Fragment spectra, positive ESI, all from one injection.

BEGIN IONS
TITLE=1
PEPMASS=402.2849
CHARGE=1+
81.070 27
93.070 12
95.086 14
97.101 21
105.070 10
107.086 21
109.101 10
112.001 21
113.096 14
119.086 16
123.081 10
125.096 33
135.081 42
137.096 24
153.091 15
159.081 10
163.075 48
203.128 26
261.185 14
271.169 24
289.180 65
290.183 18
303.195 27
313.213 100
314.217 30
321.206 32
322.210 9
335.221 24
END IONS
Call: Ion C21H40NO6+, likely [M+NH4]+ of C21H36O6; structure open. RT 5.3 min.
Peak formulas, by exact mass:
- 81.070: C6H9+
- 93.070: C7H9+
- 95.086: C7H11+
- 97.101: C7H13+
- 105.070: C8H9+
- 107.086: C8H11+
- 109.101: C8H13+
- 113.096: C7H13O+
- 119.086: C9H11+
- 123.081: C8H11O+
- 125.096: C8H13O+
- 135.081: C9H11O+
- 137.096: C9H13O+
- 153.091: C9H13O2+
- 159.081: C11H11O+
- 163.075: C10H11O2+
- 203.128: C10H19O4+
- 271.169: C18H23O2+
- 289.180: C18H25O3+
- 303.195: C19H27O3+ (loss of C2H13NO3)
- 321.206: C19H29O4+ (loss of C2H11NO2)
- 335.221: C20H31O4+ (loss of CH9NO2)

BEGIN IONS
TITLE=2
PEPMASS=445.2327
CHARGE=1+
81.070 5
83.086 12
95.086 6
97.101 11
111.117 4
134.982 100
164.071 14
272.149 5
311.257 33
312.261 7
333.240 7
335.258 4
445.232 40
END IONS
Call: Ion C20H39NaO7P+, likely [M+Na]+ of C20H39O7P; structure open. RT 5.3 min.
Ranked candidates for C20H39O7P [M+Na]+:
- 0.12 CCCCCCC=CCCCCCCCC(=O)OCC(O)COP(=O)(O)OC (in silico)
- 0.88 not listed
Peak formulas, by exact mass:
- 81.070: C6H9+
- 83.086: C6H11+
- 95.086: C7H11+
- 97.101: C7H13+
- 111.117: C8H15+
- 134.982: CH5NaO4P+
- 333.240: C19H34NaO3+
- 445.232: precursor

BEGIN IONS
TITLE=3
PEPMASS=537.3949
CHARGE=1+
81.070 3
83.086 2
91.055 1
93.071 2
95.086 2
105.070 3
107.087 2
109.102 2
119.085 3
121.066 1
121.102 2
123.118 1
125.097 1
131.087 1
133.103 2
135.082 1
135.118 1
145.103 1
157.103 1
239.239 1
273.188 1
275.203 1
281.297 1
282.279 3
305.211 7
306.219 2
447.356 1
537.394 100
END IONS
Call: Ion formula probably C35H53O4+. This scan alone may not settle the call. RT 5.2 min.
Peak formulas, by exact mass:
- 81.070: C6H9+
- 83.086: C6H11+
- 91.055: C7H7+
- 93.071: C7H9+
- 95.086: C7H11+
- 105.070: C8H9+
- 107.087: C8H11+
- 109.102: C8H13+
- 119.085: C9H11+
- 121.066: C8H9O+
- 123.118: C9H15+
- 135.118: C10H15+
- 239.239: C16H31O+
- 305.211: C19H29O3+
- 306.219: C19H30O3+•
- 537.394: precursor

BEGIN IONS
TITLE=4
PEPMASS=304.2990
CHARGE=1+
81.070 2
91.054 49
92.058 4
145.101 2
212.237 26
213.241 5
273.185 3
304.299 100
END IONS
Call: [M]+ of C21H38N; probably Benzododecinium, CCCCCCCCCCCC[N+](C)(C)Cc1ccccc1 or a near isomer. RT 5.2 min.
Ranked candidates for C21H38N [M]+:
- 0.77 Benzododecinium, CCCCCCCCCCCC[N+](C)(C)Cc1ccccc1
- 0.23 not listed
Peak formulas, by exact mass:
- 81.070: C6H9+
- 91.054: C7H7+
- 145.101: C11H13+
- 212.237: C14H30N+ (loss of C7H8)
- 304.299: precursor

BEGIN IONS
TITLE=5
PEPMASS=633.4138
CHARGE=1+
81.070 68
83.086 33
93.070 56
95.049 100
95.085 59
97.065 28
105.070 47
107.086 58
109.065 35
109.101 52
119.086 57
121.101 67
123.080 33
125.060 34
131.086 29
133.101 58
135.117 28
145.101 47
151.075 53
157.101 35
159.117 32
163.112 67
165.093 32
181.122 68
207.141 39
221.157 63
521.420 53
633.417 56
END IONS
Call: Ion formula probably C40H57O6+. RT 5.2 min.
Peak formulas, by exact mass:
- 81.070: C6H9+
- 83.086: C6H11+
- 93.070: C7H9+
- 95.049: C6H7O+
- 95.085: C7H11+
- 97.065: C6H9O+
- 105.070: C8H9+
- 107.086: C8H11+
- 109.065: C7H9O+
- 109.101: C8H13+
- 119.086: C9H11+
- 121.101: C9H13+
- 123.080: C8H11O+
- 125.060: C7H9O2+
- 131.086: C10H11+
- 133.101: C10H13+
- 135.117: C10H15+
- 145.101: C11H13+
- 151.075: C9H11O2+
- 157.101: C12H13+
- 159.117: C12H15+
- 163.112: C11H15O+
- 181.122: C11H17O2+
- 633.417: precursor

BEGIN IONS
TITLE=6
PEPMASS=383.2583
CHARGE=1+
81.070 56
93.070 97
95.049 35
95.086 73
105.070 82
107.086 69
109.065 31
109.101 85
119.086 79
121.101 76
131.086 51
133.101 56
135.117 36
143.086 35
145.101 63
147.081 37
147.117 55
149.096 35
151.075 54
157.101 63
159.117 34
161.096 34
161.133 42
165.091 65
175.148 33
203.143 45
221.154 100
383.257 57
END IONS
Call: Ion C25H35O3+, likely [M+H]+ of C25H34O3; structure open. RT 5.3 min.
Ranked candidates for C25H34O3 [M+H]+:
- 0.25 5,6-epoxy-3-hydroxy-5,6-dihydro-12'-apo-beta-caroten-12'-al, CC(C=O)=CC=CC=C(C)C=CC=C(C)C=CC12OC1(C)CC(O)CC2(C)C
- 0.04 CC(C=O)=CC=CC=C(C)C=CC=C(C)C=C=C1C(C)(C)CC(O)CC1(C)O
- 0.03 CC(C=CC=C(C)C=CC1=C(C)C(=O)C(O)CC1(C)C)=CC=CC=C(C)CO (in silico)
- 0.68 not listed
Peak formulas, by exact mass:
- 81.070: C6H9+
- 93.070: C7H9+
- 95.049: C6H7O+
- 95.086: C7H11+
- 105.070: C8H9+
- 107.086: C8H11+
- 109.065: C7H9O+
- 109.101: C8H13+
- 119.086: C9H11+
- 121.101: C9H13+
- 131.086: C10H11+
- 133.101: C10H13+
- 135.117: C10H15+
- 143.086: C11H11+
- 145.101: C11H13+
- 147.081: C10H11O+
- 147.117: C11H15+
- 149.096: C10H13O+
- 151.075: C9H11O2+
- 157.101: C12H13+
- 159.117: C12H15+
- 161.096: C11H13O+
- 161.133: C12H17+
- 165.091: C10H13O2+
- 175.148: C13H19+
- 203.143: C14H19O+
- 221.154: C14H21O2+
- 383.257: precursor

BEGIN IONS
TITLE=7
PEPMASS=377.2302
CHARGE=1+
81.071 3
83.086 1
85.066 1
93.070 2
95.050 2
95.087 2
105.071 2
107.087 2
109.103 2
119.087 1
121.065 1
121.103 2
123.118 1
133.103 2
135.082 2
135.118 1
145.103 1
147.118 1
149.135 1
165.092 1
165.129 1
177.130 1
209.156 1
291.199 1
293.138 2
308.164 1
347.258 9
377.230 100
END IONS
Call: Ion formula probably C20H34NaO5+. RT 5.2 min.

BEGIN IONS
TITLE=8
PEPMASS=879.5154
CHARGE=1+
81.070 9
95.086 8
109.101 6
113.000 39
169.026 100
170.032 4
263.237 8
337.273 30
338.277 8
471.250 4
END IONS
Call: By mass alone: 109.101 C8H13+, 95.086 C7H11+, 81.070 C6H9+. RT 5.3 min.

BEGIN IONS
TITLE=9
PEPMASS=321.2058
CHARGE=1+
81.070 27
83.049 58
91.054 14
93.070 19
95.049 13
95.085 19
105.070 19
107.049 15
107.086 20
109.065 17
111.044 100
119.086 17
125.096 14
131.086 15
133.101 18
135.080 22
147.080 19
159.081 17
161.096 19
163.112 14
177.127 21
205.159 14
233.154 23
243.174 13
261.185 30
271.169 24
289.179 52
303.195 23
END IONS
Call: A weak lead: FA 18:5;O2 methyl ester, C19H28O4, [M+H]+. RT 5.2 min.
Peak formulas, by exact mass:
- 81.070: C6H9+
- 83.049: C5H7O+
- 91.054: C7H7+
- 93.070: C7H9+
- 95.049: C6H7O+
- 95.085: C7H11+
- 105.070: C8H9+
- 107.049: C7H7O+
- 107.086: C8H11+
- 109.065: C7H9O+
- 111.044: C6H7O2+
- 119.086: C9H11+
- 125.096: C8H13O+
- 131.086: C10H11+
- 133.101: C10H13+
- 135.080: C9H11O+
- 147.080: C10H11O+
- 159.081: C11H11O+
- 161.096: C11H13O+
- 163.112: C11H15O+
- 177.127: C12H17O+
- 205.159: C14H21O+
- 233.154: C15H21O2+ (loss of C4H8O2)
- 243.174: C17H23O+ (loss of C2H6O3)
- 261.185: C17H25O2+ (loss of C2H4O2)
- 271.169: C18H23O2+ (loss of CH6O2)
- 289.179: C18H25O3+ (loss of CH4O)
- 303.195: C19H27O3+ (loss of H2O)

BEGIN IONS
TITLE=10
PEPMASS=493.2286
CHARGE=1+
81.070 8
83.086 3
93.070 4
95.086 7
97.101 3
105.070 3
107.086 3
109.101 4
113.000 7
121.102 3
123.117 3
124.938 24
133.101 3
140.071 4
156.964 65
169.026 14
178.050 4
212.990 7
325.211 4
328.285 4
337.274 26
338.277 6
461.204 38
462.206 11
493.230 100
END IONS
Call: Precursor loses CH4O to 461.204. By mass alone: 133.101 C10H13+, 109.101 C8H13+, 95.086 C7H11+, 93.070 C7H9+, 83.086 C6H11+, 81.070 C6H9+. RT 5.3 min.

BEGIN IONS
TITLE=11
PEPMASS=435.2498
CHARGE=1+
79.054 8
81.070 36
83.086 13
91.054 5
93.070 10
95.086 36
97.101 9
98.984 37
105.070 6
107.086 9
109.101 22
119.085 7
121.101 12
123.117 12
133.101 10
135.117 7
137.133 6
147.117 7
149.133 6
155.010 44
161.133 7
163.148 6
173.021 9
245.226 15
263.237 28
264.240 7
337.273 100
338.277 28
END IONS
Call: A weak lead: LPA 18:2, C21H39O7P, [M+H]+. RT 5.2 min.
Peak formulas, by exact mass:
- 79.054: C6H7+
- 81.070: C6H9+
- 83.086: C6H11+
- 91.054: C7H7+
- 93.070: C7H9+
- 95.086: C7H11+
- 97.101: C7H13+
- 98.984: H4O4P+
- 105.070: C8H9+
- 107.086: C8H11+
- 109.101: C8H13+
- 119.085: C9H11+
- 121.101: C9H13+
- 123.117: C9H15+
- 133.101: C10H13+
- 135.117: C10H15+
- 137.133: C10H17+
- 147.117: C11H15+
- 149.133: C11H17+
- 155.010: C3H8O5P+
- 161.133: C12H17+
- 163.148: C12H19+
- 173.021: C3H10O6P+
- 245.226: C18H29+
- 263.237: C18H31O+
- 337.273: C21H37O3+ (loss of H3PO4)

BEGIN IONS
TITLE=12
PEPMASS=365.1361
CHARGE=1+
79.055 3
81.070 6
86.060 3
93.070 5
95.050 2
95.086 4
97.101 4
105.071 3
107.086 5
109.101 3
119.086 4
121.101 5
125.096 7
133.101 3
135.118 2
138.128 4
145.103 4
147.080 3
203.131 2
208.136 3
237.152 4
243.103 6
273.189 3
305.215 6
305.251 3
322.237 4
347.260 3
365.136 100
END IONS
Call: [M+Na]+ of C20H22O5; a weak lead is Di(propylene glycol) dibenzoate, CC(COCC(C)OC(=O)c1ccccc1)OC(=O)c1ccccc1 or something close to it. This ion alone may not settle the call. RT 5.3 min.
Peak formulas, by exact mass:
- 79.055: C6H7+
- 81.070: C6H9+
- 93.070: C7H9+
- 95.050: C6H7O+
- 95.086: C7H11+
- 97.101: C7H13+
- 105.071: C8H9+
- 107.086: C8H11+
- 109.101: C8H13+
- 119.086: C9H11+
- 121.101: C9H13+
- 125.096: C8H13O+
- 133.101: C10H13+
- 147.080: C10H11O+
- 243.103: C15H15O3+
- 365.136: precursor

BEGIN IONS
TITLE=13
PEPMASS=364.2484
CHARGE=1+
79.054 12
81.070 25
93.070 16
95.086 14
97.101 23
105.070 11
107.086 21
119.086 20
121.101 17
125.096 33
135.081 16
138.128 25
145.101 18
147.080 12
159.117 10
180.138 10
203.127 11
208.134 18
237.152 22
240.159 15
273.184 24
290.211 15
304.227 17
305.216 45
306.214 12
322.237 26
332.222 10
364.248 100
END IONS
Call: Composition C21H34NO4+; not identified further. RT 5.3 min.
Peak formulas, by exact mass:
- 79.054: C6H7+
- 81.070: C6H9+
- 93.070: C7H9+
- 95.086: C7H11+
- 97.101: C7H13+
- 105.070: C8H9+
- 107.086: C8H11+
- 119.086: C9H11+
- 121.101: C9H13+
- 125.096: C8H13O+
- 135.081: C9H11O+
- 138.128: C9H16N+
- 145.101: C11H13+
- 147.080: C10H11O+
- 159.117: C12H15+
- 180.138: C11H18NO+
- 203.127: C10H19O4+
- 208.134: C12H18NO2+
- 240.159: C13H22NO3+
- 273.184: C18H25O2+ (loss of C3H9NO2)
- 290.211: C18H28NO2+ (loss of C3H6O2)
- 304.227: C19H30NO2+ (loss of C2H4O2)
- 322.237: C19H32NO3+ (loss of C2H2O)
- 332.222: C20H30NO3+ (loss of CH4O)
- 364.248: precursor

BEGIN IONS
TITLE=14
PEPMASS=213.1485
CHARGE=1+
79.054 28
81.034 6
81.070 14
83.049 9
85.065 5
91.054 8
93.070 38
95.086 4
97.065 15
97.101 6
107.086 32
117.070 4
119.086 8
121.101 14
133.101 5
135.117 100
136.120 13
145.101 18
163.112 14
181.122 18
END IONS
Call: Ion C12H21O3+, likely [M+H]+ of C12H20O3; structure open. RT 5.2 min.
Peak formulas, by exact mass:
- 79.054: C6H7+
- 81.034: C5H5O+
- 81.070: C6H9+
- 83.049: C5H7O+
- 85.065: C5H9O+
- 91.054: C7H7+
- 93.070: C7H9+
- 95.086: C7H11+
- 97.065: C6H9O+
- 97.101: C7H13+
- 107.086: C8H11+
- 117.070: C9H9+ (loss of C3H12O3)
- 119.086: C9H11+ (loss of C3H10O3)
- 121.101: C9H13+ (loss of C3H8O3)
- 133.101: C10H13+ (loss of C2H8O3)
- 135.117: C10H15+ (loss of C2H6O3)
- 145.101: C11H13+ (loss of CH8O3)
- 163.112: C11H15O+ (loss of CH6O2)
- 181.122: C11H17O2+ (loss of CH4O)

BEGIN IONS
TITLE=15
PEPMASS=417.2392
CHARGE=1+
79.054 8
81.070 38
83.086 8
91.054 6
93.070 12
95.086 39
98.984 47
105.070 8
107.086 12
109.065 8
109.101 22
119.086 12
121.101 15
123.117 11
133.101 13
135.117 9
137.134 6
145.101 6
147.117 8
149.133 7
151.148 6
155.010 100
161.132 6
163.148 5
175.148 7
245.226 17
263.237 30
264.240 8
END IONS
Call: Ion formula probably C21H38O6P+. RT 5.2 min.
Ranked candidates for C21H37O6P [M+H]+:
- 0.43 CPA(18:2(9Z,12Z)/0:0), CCCCCC=CCC=CCCCCCCCC(=O)OCC1COP(=O)(O)O1
- 0.57 not listed
Peak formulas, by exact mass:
- 79.054: C6H7+
- 81.070: C6H9+
- 83.086: C6H11+
- 91.054: C7H7+
- 93.070: C7H9+
- 95.086: C7H11+
- 98.984: H4O4P+
- 105.070: C8H9+
- 107.086: C8H11+
- 109.065: C7H9O+
- 109.101: C8H13+
- 119.086: C9H11+
- 121.101: C9H13+
- 123.117: C9H15+
- 133.101: C10H13+
- 135.117: C10H15+
- 145.101: C11H13+
- 147.117: C11H15+
- 149.133: C11H17+
- 151.148: C11H19+
- 155.010: C3H8O5P+
- 161.132: C12H17+
- 163.148: C12H19+
- 175.148: C13H19+
- 245.226: C18H29+
- 263.237: C18H31O+

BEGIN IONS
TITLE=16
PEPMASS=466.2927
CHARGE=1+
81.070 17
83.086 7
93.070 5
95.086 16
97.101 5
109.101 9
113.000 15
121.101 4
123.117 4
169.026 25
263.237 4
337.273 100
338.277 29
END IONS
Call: [M+NH4]+ of C22H41O7P; a weak lead is CCCCCC=CCC=CCCCCCCCC(=O)OCC(O)COP(=O)(O)OC or something close to it. Likely class: Glycerophospholipids. RT 5.3 min.
Ranked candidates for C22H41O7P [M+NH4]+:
- 0.52 CCCCCC=CCC=CCCCCCCCC(=O)OCC(O)COP(=O)(O)OC
- 0.04 CCCCCC=CCC=CCCCCCCCC(=O)OC(CO)COP(=O)(O)OC (in silico)
- 0.44 not listed
Peak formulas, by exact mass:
- 81.070: C6H9+
- 83.086: C6H11+
- 93.070: C7H9+
- 95.086: C7H11+
- 97.101: C7H13+
- 109.101: C8H13+
- 113.000: CH6O4P+
- 121.101: C9H13+
- 123.117: C9H15+
- 169.026: C4H10O5P+
- 263.237: C18H31O+
- 337.273: C21H37O3+

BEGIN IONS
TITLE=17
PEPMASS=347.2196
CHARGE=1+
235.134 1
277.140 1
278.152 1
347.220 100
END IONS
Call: Ion C19H32NaO4+, likely [M+Na]+ of C19H32O4; structure open. This scan alone may not settle the call. RT 5.3 min.
Peak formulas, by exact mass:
- 235.134: C14H19O3+
- 277.140: C14H22NaO4+ (loss of C5H10)
- 347.220: precursor

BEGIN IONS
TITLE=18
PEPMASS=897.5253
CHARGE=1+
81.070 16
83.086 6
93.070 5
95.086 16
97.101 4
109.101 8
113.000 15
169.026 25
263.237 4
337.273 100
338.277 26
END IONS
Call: Ion C44H83O14P2+, likely [2M+H]+ of C22H41O7P; structure open. This ion alone may not settle the call. RT 5.3 min.
Peak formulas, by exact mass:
- 81.070: C6H9+
- 83.086: C6H11+
- 93.070: C7H9+
- 95.086: C7H11+
- 97.101: C7H13+
- 109.101: C8H13+
- 113.000: CH6O4P+
- 169.026: C4H10O5P+
- 263.237: C18H31O+
- 337.273: C21H37O3+

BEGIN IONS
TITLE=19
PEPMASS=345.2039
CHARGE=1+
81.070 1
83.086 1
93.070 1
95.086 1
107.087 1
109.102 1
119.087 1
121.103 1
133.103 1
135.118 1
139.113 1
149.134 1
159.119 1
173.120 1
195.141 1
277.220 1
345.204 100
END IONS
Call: Composition C19H30NaO4+; not identified further. This scan alone may not settle the call. RT 5.3 min.

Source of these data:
Source: Zea mays with Bacillus subtilis
MS platform: Q-Exactive
Preparation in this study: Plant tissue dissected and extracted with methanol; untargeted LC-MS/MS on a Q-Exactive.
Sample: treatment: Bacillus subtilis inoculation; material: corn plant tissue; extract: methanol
Project: Corn-Bacillus Interaction V
Tags: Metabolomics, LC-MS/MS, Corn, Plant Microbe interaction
